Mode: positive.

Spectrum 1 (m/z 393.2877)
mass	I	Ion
311.1285	0.16
376.2609	1.00	C21H34N3O3+
Result: Tentative composition C21H37N4O3+. Retention 3.5 min.

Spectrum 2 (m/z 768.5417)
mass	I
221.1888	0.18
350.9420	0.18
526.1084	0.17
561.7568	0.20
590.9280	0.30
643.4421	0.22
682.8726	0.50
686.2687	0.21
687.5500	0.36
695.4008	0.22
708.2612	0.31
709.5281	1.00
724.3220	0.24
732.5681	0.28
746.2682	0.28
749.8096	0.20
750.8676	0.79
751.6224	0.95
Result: Tentative composition C42H70N7O6+. Another ion of the same compound would help confirm this. Some main peaks are unassigned, so the spectrum may be mixed. Retention 3.8 min.

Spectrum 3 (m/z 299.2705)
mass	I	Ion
99.0452	0.82	C5H7O2+
100.0482	0.04
271.2759	1.00	C16H35N2O+
281.2324	0.27
Result: Ion C17H35N2O2+, likely [M+H]+ of C17H34N2O2; structure open. This scan alone may not settle the call. Retention 6.1 min.

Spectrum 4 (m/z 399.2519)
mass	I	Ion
98.9845	0.07	H4O4P+
101.0965	0.16	C6H13O+ (*CCOCCCC)
125.0005	0.05	C2H6O4P+
143.0109	0.15	C2H8O5P+
199.0738	1.00	C6H16O5P+
232.1706	0.36
299.1630	0.29	C12H28O6P+ (*OP(=O)(OCCOCCCC)OCCOCCCC)
Result: [M+H]+ of C18H39O7P, probably Tri(butoxyethyl)phosphate, CCCCOCCOP(=O)(OCCOCCCC)OCCOCCCC. Class: Organic phosphoric acids and derivatives. Retention 6.1 min.
Candidates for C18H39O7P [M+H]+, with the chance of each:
Tri(butoxyethyl)phosphate, CCCCOCCOP(=O)(OCCOCCCC)OCCOCCCC (0.90)
none of these (0.10)

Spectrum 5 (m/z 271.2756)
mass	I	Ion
240.2332	1.00	C15H30NO+
254.2489	0.15	C16H32NO+
271.2755	0.70	precursor
Result: [M+H]+ of C16H34N2O; a weak lead is N-[3-(methylamino)propyl]dodecanamide, CCCCCCCCCCCC(=O)NCCCNC or something close to it. Retention 6.1 min.
Candidates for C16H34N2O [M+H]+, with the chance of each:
N-[3-(methylamino)propyl]dodecanamide, CCCCCCCCCCCC(=O)NCCCNC (0.67)
none of these (0.33)

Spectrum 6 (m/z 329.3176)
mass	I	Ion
115.0871	0.11	C5H11N2O+
147.1135	0.04	C6H15N2O2+
240.2333	0.05	C15H30NO+
268.2648	1.00	C17H34NO+
329.3172	0.14	precursor
Result: Tentative composition C19H41N2O2+. Retention 6.7 min.
Candidates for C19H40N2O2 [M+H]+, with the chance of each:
N,N-dimethyl-3-(tetradecanoylamino)propan-1-amine oxide, CCCCCCCCCCCCCC(=O)NCCC[N+](C)(C)[O-] (0.20)
none of these (0.80)

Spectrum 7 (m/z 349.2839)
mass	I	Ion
91.0547	0.03	C7H7+
240.2700	0.06	C16H34N+
241.2734	0.01
256.2650	0.06	C16H34NO+
257.2681	0.01
349.2846	1.00	precursor
Result: Tentative composition C19H38N2NaO2+. Another ion of the same compound would help confirm this. Retention 7.2 min.

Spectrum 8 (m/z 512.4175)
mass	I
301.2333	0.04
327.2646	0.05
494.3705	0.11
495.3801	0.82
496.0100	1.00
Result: The ion is C26H58NO8+. This scan alone may not settle the call. Some main peaks are unassigned, so the spectrum may be mixed. Retention 7.4 min.

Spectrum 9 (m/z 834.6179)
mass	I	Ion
111.1168	0.05	C8H15+
117.0915	0.15	C6H13O2+
131.0705	0.08	C6H11O3+
133.0865	1.00	C6H13O3+
175.0971	0.05	C8H15O4+
177.1132	0.36	C8H17O4+
183.2115	0.08	C13H27+
221.1387	0.07	C10H21O5+
227.2381	0.04	C15H31O+
271.2638	0.06	C17H35O2+
324.0091	0.04
Result: Ion C41H88NO15+, likely [M+NH4]+ of C41H84O15; structure open. Retention 7.5 min.
Candidates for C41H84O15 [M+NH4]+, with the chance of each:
CCCCCCCCCCCCCOCCOCCOCCOCCOCCOCCOCCOCCOCCOCCOCCOCCOCCOCCO (0.30)
CC(C)CCCCCCCCCCOCCOCCOCCOCCOCCOCCOCCOCCOCCOCCOCCOCCOCCOCCO (0.09)
none of these (0.61)

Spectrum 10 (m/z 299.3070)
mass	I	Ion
268.2647	1.00	C17H34NO+
282.2804	0.17	C18H36NO+
299.3070	0.73	precursor
Result: Ion C18H39N2O+, likely [M+H]+ of C18H38N2O; structure open. Retention 7.8 min.

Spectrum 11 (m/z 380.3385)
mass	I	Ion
102.8901	0.15
112.1122	0.16
128.0622	0.16
133.0862	1.00
195.1238	0.72	C8H19O5+
196.8781	0.16
206.8553	0.16
212.0405	0.18
257.7333	0.19
298.9586	0.20
326.8065	0.15
363.3136	0.19
380.3359	0.39	precursor
Result: [M+NH4]+ of C20H42O5; a weak lead is 3,6,9,12-Tetraoxatetracosan-1-ol, CCCCCCCCCCCCOCCOCCOCCOCCO or something close to it. Class: Organooxygen compounds. Retention 7.8 min.
Candidates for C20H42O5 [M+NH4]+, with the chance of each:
3,6,9,12-Tetraoxatetracosan-1-ol, CCCCCCCCCCCCOCCOCCOCCOCCO (0.52)
CC(C)CC(C)CC(CC(C)C)OCCOCCOCCOCCO (0.03)
none of these (0.45)

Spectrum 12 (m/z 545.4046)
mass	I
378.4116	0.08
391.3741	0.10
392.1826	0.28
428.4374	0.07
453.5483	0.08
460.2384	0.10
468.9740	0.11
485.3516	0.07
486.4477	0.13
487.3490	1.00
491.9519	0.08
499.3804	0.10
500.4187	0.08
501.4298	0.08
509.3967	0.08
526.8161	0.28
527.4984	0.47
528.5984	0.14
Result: The ion is C28H58NaO8+. Another ion of the same compound would help confirm this. Retention 9.0 min.

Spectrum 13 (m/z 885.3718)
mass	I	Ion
91.0546	0.20	C7H7+
119.0860	1.00	C9H11+
377.0561	0.11	C14H19O8P2+
455.1035	0.10	C20H25O8P2+
495.1348	0.10	C23H29O8P2+
571.1669	0.18	C29H33O8P2+
611.1976	0.07	C32H37O8P2+
649.2140	0.42	C35H39O8P2+
689.2453	0.58	C38H43O8P2+
729.2770	0.17	C41H47O8P2+
767.2924	0.42
807.3236	0.40	C47H53O8P2+
885.3710	0.20	precursor
Result: [M+H]+ of C53H58O8P2; best candidate, uncertain: CC(C)(c1ccccc1)c1ccc(OP2(=O)OCC3(CO2)COP(=O)(Oc2ccc(C(C)(C)c4ccccc4)cc2C(C)(C)c2ccccc2)OC3)c(C(C)(C)c2ccccc2)c1. Retention 10.1 min.
Candidates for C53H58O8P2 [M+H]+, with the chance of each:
CC(C)(c1ccccc1)c1ccc(OP2(=O)OCC3(CO2)COP(=O)(Oc2ccc(C(C)(C)c4ccccc4)cc2C(C)(C)c2ccccc2)OC3)c(C(C)(C)c2ccccc2)c1 (0.70)
none of these (0.30)

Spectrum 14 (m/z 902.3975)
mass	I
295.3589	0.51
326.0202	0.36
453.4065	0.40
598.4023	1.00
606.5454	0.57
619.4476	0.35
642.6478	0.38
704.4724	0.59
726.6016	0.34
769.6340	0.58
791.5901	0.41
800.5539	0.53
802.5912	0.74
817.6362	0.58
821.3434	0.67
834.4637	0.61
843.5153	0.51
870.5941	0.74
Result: Tentative composition C53H62NO8P2+. Another ion of the same compound would help confirm this. Retention 10.1 min.

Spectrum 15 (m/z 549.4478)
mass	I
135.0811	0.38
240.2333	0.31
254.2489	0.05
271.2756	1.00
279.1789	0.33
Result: Ranked ion formulas (unconfirmed): C33H61N2O2S+ (97% of fragment height). If right, neutral C33H60N2O2S, [M+H]+. Under C33H61N2O2S+: assigned ions: 279.1789 C17H27OS+, 271.2756 C16H35N2O+, 254.2489 C16H32NO+, 240.2333 C15H30NO+, 135.0811 C9H11O+. Retention 12.0 min.

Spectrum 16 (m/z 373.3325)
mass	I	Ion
311.2961	1.00	C20H39O2+
312.3270	0.28
313.3302	0.17
Result: Ion C22H45O4+, likely [M+H]+ of C22H44O4; structure open. This scan alone may not settle the call. Retention 12.7 min.
Candidates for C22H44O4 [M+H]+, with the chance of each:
2-(2-hydroxyethoxy)ethyl octadecanoate, CCCCCCCCCCCCCCCCCC(=O)OCCOCCO (0.31)
2-(2-hydroxyethoxy)ethyl 16-methylheptadecanoate, CC(C)CCCCCCCCCCCCCCC(=O)OCCOCCO (0.09)
none of these (0.60)

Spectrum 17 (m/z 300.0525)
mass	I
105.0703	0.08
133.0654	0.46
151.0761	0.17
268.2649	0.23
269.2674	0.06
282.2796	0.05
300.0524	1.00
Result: Small ions: 151.0761 C9H11O2+, 105.0703 C8H9+. Retention 12.8 min.

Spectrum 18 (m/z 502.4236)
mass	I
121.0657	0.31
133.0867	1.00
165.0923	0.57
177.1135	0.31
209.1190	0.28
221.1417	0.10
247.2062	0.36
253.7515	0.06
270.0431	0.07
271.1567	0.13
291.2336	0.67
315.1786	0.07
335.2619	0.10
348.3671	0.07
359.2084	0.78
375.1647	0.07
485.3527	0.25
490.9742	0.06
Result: Small ions: 133.0867 C6H13O3+, 121.0657 C8H9O+. Often a marker: 133.0867 (polyethylene glycol unit); isomers are possible. Retention 13.7 min.

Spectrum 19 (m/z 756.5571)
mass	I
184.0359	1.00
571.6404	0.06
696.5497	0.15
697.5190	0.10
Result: Tentative composition C42H79NO8P+. This scan alone may not settle the call. Retention 18.3 min.

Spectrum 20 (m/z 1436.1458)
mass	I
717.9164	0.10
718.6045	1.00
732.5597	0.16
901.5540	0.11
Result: Tentative composition C80H161N2O14P2+. Another ion of the same compound would help confirm this. Some main peaks are unassigned, so the spectrum may be mixed. Retention 20.0 min.

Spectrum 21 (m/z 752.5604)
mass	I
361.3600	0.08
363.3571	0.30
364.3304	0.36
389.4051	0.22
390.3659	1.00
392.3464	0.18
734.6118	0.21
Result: Tentative composition C43H79NO7P+. This scan alone may not settle the call. Retention 21.7 min.

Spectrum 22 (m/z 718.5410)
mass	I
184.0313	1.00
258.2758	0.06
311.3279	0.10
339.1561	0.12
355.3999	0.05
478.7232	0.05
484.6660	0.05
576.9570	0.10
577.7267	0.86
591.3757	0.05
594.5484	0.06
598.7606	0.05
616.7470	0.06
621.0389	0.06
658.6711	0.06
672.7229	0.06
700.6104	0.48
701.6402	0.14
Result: Tentative composition C39H77NO8P+. Retention 24.2 min.

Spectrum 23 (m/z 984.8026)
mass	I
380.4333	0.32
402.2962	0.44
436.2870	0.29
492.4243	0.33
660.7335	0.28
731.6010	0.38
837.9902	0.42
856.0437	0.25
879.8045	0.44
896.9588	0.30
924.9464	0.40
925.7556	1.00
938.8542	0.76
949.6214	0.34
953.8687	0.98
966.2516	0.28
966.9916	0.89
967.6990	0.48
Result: Tentative composition C64H106NO6+. Retention 24.4 min.

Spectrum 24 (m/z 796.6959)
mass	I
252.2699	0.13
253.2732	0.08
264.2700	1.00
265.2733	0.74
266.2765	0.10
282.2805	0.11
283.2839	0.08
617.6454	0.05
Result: Tentatively the lipid HexCer 42:1;O2 (C48H93NO8, [M+H-H2O]+). The selected precursor is its M+2 isotope peak. Retention 24.6 min.

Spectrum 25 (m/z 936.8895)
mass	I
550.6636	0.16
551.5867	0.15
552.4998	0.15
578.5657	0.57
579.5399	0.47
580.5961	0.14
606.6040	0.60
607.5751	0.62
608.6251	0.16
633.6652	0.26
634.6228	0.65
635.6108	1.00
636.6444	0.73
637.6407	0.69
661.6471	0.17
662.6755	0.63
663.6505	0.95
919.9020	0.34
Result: Tentative composition C59H116NO6+. The selected precursor is its M+2 isotope peak. Retention 29.6 min.

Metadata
Source: Homo sapiens
Acquired on: LTQ Orbitrap Velos
Sample metadata: material: cells; time: 48 h; strain: HEK293T
Data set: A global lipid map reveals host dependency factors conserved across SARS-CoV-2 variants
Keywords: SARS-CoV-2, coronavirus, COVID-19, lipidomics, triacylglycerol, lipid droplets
